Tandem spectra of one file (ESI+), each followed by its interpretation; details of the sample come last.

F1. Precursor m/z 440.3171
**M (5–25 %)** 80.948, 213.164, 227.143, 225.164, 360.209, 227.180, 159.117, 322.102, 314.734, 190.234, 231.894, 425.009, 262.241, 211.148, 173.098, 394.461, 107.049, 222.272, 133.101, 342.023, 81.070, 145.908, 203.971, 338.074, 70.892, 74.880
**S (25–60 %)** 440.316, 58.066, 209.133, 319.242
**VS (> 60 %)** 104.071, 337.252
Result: Best ion formula, uncertain: C28H42NO3+. Estimated probability 0.86. RT = 4.8 min.
Peak formulas, by exact mass: 440.316: C28H42NO3+ precursor | 337.252: C24H33O+ (loss of C4H9NO2) | 319.242: C24H31+ (loss of C4H11NO3) | 227.180: C17H23+ | 227.143: C16H19O+ | 225.164: C17H21+ | 213.164: C16H21+ | 211.148: C16H19+ | 209.133: C16H17+ | 159.117: C12H15+ | 133.101: C10H13+ | 107.049: C7H7O+ | 104.071: C4H10NO2+ | 81.070: C6H9+ | 58.066: C3H8N+

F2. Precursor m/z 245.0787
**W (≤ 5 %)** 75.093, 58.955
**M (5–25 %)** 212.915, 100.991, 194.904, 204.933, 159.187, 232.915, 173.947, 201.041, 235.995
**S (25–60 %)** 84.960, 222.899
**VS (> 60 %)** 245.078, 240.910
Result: Composition C12H14NaO4+; not identified further. Another ion of the same compound would help confirm this. Much of the strong signal is not assigned to this ion. RT = 5.0 min

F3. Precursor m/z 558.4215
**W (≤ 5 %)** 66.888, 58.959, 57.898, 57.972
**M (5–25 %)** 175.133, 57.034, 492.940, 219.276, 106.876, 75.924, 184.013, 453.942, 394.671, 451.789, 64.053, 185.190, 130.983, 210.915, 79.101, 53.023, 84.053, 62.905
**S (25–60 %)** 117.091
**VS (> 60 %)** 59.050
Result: By mass alone: 59.050 C3H7O+, 57.034 C3H5O+. Formula: undetermined. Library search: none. RT = 5.0 min

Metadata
MS platform: Q Exactive
Run type: standard
Material: cholic acid conjugated with Ile
Method: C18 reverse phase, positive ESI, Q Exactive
Title: ONR Primary Bile acids
Tags: GNPS, Metabolomics, Bile acids
